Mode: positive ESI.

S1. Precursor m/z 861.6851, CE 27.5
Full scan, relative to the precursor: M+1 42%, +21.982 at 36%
major, > 30 %: m/z 184.0740 [C5H15NO4P+]
moderate, 5–30 %: m/z 86.0967 [C5H12N+],146.9825,678.5502
minor, ≤ 5 %: m/z 60.0812,91.9486,91.9543,125.0003,628.9932
Interpretation: Likely the lipid SM 46:6;O2 (C51H93N2O6P, [M+H]+). Confidence 0.79. Observed at 729 s.

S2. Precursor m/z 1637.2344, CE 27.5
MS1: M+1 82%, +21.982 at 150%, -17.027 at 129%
major, > 30 %: m/z 184.0738 [C5H15NO4P+]
moderate, 5–30 %: m/z 115.8609,122.5790,148.9086,157.4780,208.4883,230.5296,312.2150 [C12H30N3O6+],610.4649,705.8665,977.8322,1429.7675
Interpretation: Likely the lipid PC 38:4 (C46H84NO8P, [2M+NH4]+). Another ion of the same compound would help confirm this. Confidence 0.87. Observed at 726 s.

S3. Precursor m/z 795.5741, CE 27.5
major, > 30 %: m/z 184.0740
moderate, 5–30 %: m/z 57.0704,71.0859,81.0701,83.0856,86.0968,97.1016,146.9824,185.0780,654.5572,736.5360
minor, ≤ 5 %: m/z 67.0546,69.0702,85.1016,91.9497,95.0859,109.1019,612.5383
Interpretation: Best ion formula, uncertain: C45H81NO8P+. Class: Glycerophospholipids. What was isolated is the M+1 isotope of that ion. Confidence 0.81. The spectrum may be mixed. Observed at 735 s.

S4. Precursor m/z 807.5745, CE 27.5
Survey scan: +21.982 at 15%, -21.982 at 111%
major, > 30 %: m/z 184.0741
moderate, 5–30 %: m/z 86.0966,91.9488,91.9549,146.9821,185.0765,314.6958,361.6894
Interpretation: Likely the lipid PC 38:6 (C46H80NO8P, [M+H]+). What was isolated is the M+1 isotope of that ion. Confidence 0.76. Observed at 730 s.

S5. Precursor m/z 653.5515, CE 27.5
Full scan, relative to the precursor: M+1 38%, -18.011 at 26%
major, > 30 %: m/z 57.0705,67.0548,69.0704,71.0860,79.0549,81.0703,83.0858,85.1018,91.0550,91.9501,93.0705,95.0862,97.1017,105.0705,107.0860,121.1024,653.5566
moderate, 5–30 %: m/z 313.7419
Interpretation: Fragments with one fitting formula: 121.1024 C9H13+, 107.0860 C8H11+, 105.0705 C8H9+, 97.1017 C7H13+, 95.0862 C7H11+, 93.0705 C7H9+, 91.0550 C7H7+, 85.1018 C6H13+, 83.0858 C6H11+, 81.0703 C6H9+, 79.0549 C6H7+, 71.0860 C5H11+, 69.0704 C5H9+, 67.0548 C5H7+, 57.0705 C4H9+. Commonly read as 91.0550 (benzyl or tropylium), though other structures fit. Observed at 732 s.

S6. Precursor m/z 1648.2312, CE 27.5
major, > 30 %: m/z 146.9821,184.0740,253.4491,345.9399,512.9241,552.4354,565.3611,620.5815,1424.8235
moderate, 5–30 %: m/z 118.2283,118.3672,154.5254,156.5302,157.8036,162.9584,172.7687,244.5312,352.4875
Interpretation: Composition C94H173N2O16P2+; not identified further. Another ion of the same compound would help confirm this. Some main peaks are unassigned, so the spectrum may be mixed. Observed at 732 s.

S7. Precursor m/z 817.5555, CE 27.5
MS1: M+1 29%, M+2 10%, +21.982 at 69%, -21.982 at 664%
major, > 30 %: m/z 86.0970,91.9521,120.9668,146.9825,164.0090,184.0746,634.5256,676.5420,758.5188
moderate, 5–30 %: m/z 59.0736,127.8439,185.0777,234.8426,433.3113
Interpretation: Losses from the precursor: C2H8NO4P to 676.5420. Fragments with one fitting formula: 86.0970 C5H12N+. Observed at 732 s.

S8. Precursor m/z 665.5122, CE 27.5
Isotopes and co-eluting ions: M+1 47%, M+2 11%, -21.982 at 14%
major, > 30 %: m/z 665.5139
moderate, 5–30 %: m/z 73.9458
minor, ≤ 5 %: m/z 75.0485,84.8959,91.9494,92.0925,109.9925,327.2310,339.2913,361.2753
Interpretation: Best ion formula, uncertain: C41H70NaO5+. Another ion of the same compound would help confirm this. Observed at 738 s.

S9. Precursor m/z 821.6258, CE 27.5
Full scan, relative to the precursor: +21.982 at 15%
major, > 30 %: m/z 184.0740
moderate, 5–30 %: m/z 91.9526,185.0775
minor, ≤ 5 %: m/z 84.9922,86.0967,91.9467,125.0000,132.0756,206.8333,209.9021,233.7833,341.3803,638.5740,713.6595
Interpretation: Likely the lipid PC O-40:6 (C48H86NO7P, [M+H]+). What was isolated is the M+1 isotope of that ion. Confidence 0.78. Observed at 723 s.

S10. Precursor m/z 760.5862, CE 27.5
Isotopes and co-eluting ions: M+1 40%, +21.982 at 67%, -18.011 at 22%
major, > 30 %: m/z 184.0740 [C5H15NO4P+]
minor, ≤ 5 %: m/z 60.0812,86.0967,185.0776
Interpretation: Best ion formula, uncertain: C42H83NO8P+. Class: Glycerophospholipids. Confidence 0.83. Observed at 738 s.

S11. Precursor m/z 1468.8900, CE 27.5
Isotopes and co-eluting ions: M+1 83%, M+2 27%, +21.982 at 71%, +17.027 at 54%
major, > 30 %: m/z 186.0774 [C8H12NO4+],204.0877 [C8H14NO5+],262.2535 [C18H32N+]
moderate, 5–30 %: m/z 340.1270,384.3539 [C26H44N2+•],419.1900,737.3248,1042.5947
Interpretation: Likely formula C72H126N2O27 ([M+NH4]+, ion C72H130N3O27+). Confidence 0.72. Observed at 726 s.
Ranked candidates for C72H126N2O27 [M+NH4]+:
Fuc-GA1 d20:1/18:3, CCC=CCC=CCC=CCCCCCCCCCC(=O)NC(COC1OC(CO)C(OC2OC(CO)C(OC3OC(CO)C(O)C(OC4OC(CO)C(O)C(O)C4OC4OC(C)C(O)C(O)C4O)C3NC(C)=O)C(O)C2O)C(O)C1O)C(O)C=CCCCCCCCCCCCCCCC 0.11
Fuc-GA1 d20:0/20:4, CCC=CCC=CCC=CCC=CCCCCCCC(=O)NC(COC1OC(CO)C(OC2OC(CO)C(OC3OC(CO)C(O)C(OC4OC(CO)C(O)C(O)C4OC4OC(C)C(O)C(O)C4O)C3NC(C)=O)C(O)C2O)C(O)C1O)C(O)CCCCCCCCCCCCCCCCC 0.08
Fuc-GA1 d20:1/20:3, CCCCCC=CCC=CCC=CCCCCCCC(=O)NC(COC1OC(CO)C(OC2OC(CO)C(OC3OC(CO)C(O)C(OC4OC(CO)C(O)C(O)C4OC4OC(C)C(O)C(O)C4O)C3NC(C)=O)C(O)C2O)C(O)C1O)C(O)C=CCCCCCCCCCCCCCCC 0.05
Fuc-GA1 d18:0/22:4, CCCCCC=CCC=CCC=CCC=CCCCCCC(=O)NC(COC1OC(CO)C(OC2OC(CO)C(OC3OC(CO)C(O)C(OC4OC(CO)C(O)C(O)C4OC4OC(C)C(O)C(O)C4O)C3NC(C)=O)C(O)C2O)C(O)C1O)C(O)CCCCCCCCCCCCCCC 0.04
something else 0.72

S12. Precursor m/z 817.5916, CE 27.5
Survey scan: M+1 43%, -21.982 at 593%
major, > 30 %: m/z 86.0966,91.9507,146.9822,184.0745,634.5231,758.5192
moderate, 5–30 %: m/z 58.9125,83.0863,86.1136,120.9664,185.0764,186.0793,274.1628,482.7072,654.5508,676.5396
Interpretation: Losses from the precursor: C3H9N to 758.5192. Fragments with one fitting formula: 86.0966 C5H12N+, 83.0863 C6H11+. Observed at 725 s.

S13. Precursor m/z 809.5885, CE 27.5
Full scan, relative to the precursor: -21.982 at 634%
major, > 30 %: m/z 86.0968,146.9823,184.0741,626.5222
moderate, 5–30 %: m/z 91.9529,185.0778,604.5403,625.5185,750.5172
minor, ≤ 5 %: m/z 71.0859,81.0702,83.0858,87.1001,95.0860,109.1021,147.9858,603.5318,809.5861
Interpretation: A weak lead: PC 36:2, C44H84NO8P, [M+Na]+. What was isolated is the M+1 isotope of that ion. Confidence 0.67. Observed at 723 s.

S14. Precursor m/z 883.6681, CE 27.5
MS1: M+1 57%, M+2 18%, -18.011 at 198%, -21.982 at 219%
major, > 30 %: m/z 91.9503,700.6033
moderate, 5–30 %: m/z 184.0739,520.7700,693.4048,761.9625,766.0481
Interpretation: Likely the lipid SM 46:6;O2 (C51H93N2O6P, [M+Na]+). Another ion of the same compound would help confirm this. Confidence 0.74. Observed at 732 s.

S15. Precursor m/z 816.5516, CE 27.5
major, > 30 %: m/z 86.0968 [C5H12N+],120.9664,146.9820 [C2H5NaO4P+],164.0088 [C2H8NNaO4P+],184.0742,633.5182,675.5338 [C43H72NaO4+],757.5112 [C43H75NaO7P+ loss of C2H5NO]
moderate, 5–30 %: m/z 91.9482,91.9544,185.0773,186.0782,276.0335,648.8568,653.5453,731.0232
Interpretation: Best ion formula, uncertain: C45H80NNaO8P+. Class: Glycerophospholipids. Confidence 0.60. The spectrum may be mixed. Observed at 735 s.

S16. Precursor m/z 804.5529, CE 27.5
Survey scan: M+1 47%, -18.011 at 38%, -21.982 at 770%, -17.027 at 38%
major, > 30 %: m/z 86.0967 [C5H12N+],91.9524,146.9824,184.0737 [C5H15NO4P+],621.4857
moderate, 5–30 %: m/z 57.0704 [C4H9+],57.9762,72.0309,83.0858 [C6H11+],90.0762,97.1017 [C7H13+],471.6546,506.5094
Interpretation: Likely the lipid PC 38:7 (C46H78NO8P, [M+H]+). A better scan would help confirm this. Confidence 0.82. Observed at 729 s.

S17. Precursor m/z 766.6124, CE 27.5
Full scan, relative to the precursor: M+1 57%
major, > 30 %: m/z 184.0741 [C5H15NO4P+]
moderate, 5–30 %: m/z 91.9522
minor, ≤ 5 %: m/z 63.8877,86.0969 [C5H12N+],146.9825,434.8386,438.1558,466.1474,604.5118,613.4496
Interpretation: Best ion formula, uncertain: C45H85NO6P+. Another ion of the same compound would help confirm this. Confidence 0.84. Observed at 732 s.

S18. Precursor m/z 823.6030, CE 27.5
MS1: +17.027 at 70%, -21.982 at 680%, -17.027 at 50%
major, > 30 %: m/z 184.0740 [C5H15NO4P+]
moderate, 5–30 %: m/z 86.0966 [C5H12N+],91.9507,146.9821,185.0776,618.5521,640.5396
minor, ≤ 5 %: m/z 60.0812,61.0501,104.1071,133.1436,232.7597,619.5823,764.5298
Interpretation: Best ion formula, uncertain: C46H84N2O8P+. Another ion of the same compound would help confirm this. Confidence 0.77. Observed at 723 s.

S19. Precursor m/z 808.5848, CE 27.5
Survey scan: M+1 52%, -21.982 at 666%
major, > 30 %: m/z 86.0967 [C5H12N+],146.9823 [C2H5NaO4P+],184.0740,625.5188
moderate, 5–30 %: m/z 465.2405 [C23H39NaO6P+],603.5377,749.5135 [C41H75NaO8P+ loss of C3H9N]
minor, ≤ 5 %: m/z 57.0703,67.0590,71.0859,81.0702,85.1016,91.9532,95.0860 [C7H11+],97.1016,109.1016,188.0097,808.5855 [C44H84NNaO8P+ precursor]
Interpretation: Likely formula C44H84NO8P ([M+Na]+, ion C44H84NNaO8P+). Class: Glycerophospholipids. Confidence 0.71. Observed at 723 s.

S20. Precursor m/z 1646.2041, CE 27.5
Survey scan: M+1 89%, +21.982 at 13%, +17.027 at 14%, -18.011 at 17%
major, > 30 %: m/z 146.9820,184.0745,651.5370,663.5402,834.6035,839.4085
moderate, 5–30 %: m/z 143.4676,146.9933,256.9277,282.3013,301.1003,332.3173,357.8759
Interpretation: Best ion formula, uncertain: C92H172N2NaO16P2+. Another ion of the same compound would help confirm this. Observed at 723 s.

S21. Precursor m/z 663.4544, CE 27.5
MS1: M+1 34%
major, > 30 %: m/z 495.2682 [C30H40O4P+]
moderate, 5–30 %: m/z 63.9759,68.9657,91.9478,91.9539,112.0285,165.8897,439.2032 [C26H32O4P+],551.3264 [C34H48O4P+]
Interpretation: [M+H]+ of C42H63O4P; probably Tris(2,4-di-tert-butylphenyl)phosphate, CC(C)(C)c1ccc(OP(=O)(Oc2ccc(C(C)(C)C)cc2C(C)(C)C)Oc2ccc(C(C)(C)C)cc2C(C)(C)C)c(C(C)(C)C)c1 or a near isomer. Confidence 0.81. Observed at 730 s.
Ranked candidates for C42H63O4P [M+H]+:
Tris(2,4-di-tert-butylphenyl)phosphate, CC(C)(C)c1ccc(OP(=O)(Oc2ccc(C(C)(C)C)cc2C(C)(C)C)Oc2ccc(C(C)(C)C)cc2C(C)(C)C)c(C(C)(C)C)c1 0.33
tris(3,5-ditert-butylphenyl) phosphate, CC(C)(C)c1cc(OP(=O)(Oc2cc(C(C)(C)C)cc(C(C)(C)C)c2)Oc2cc(C(C)(C)C)cc(C(C)(C)C)c2)cc(C(C)(C)C)c1 0.07
something else 0.60

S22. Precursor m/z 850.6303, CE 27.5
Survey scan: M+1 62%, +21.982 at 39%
major, > 30 %: m/z 184.0740 [C5H15NO4P+]
moderate, 5–30 %: m/z 86.0966 [C5H12N+],91.9502,146.9820
minor, ≤ 5 %: m/z 119.8384,129.0088,162.9562,272.9400,353.2105,495.9071
Interpretation: Best ion formula, uncertain: C49H89NO8P+. Observed at 736 s.

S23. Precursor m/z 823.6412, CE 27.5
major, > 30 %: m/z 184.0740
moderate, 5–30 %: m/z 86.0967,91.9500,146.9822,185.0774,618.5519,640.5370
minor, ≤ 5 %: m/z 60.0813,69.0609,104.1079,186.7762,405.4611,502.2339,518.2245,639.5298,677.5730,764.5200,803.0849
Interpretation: Lipid PC O-40:5 (C48H88NO7P, [M+H]+); chains and positions are not fixed. What was isolated is the M+1 isotope of that ion. Confidence 0.91. The spectrum may be mixed. Observed at 725 s.

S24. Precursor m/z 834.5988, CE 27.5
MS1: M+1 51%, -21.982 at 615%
major, > 30 %: m/z 86.0968 [C5H12N+],146.9822 [C2H5NaO4P+],651.5342
moderate, 5–30 %: m/z 184.0741,341.3063 [C21H41O3+],629.5528,775.5281 [C43H77NaO8P+ loss of C3H9N]
minor, ≤ 5 %: m/z 67.0546,71.0861,81.0702,85.1014,91.9529,93.0706,95.0861,107.0859,469.2697,491.2528,834.5923 [C46H86NNaO8P+ precursor]
Interpretation: Likely formula C46H86NO8P ([M+Na]+, ion C46H86NNaO8P+). Class: Glycerophospholipids. Confidence 0.82. Observed at 725 s.

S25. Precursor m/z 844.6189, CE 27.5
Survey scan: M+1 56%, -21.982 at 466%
major, > 30 %: m/z 86.0967 [C5H12N+],146.9822 [C2H5NaO4P+],661.5560,785.5488 [C45H79NaO7P+ loss of C3H9N]
moderate, 5–30 %: m/z 69.0703 [C5H9+],71.0858 [C5H11+],83.0858 [C6H11+],85.1013 [C6H13+],91.9497,97.1016 [C7H13+],534.7463,639.5680,718.0140,769.1002
Interpretation: Likely formula C48H88NO7P ([M+Na]+, ion C48H88NNaO7P+). Confidence 0.82. Observed at 738 s.

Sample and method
Source: Mus musculus
Acquired on: Thermo Q Exactive Orbitrap
This injection: material: blood plasma; medium: high-fat diet; treatment: vehicle; sample source: Plasma; diet: HFD; chromatography: Reversed phase; Thermo Acclaim C30 (150 x 2.1mm,3um)
Dataset: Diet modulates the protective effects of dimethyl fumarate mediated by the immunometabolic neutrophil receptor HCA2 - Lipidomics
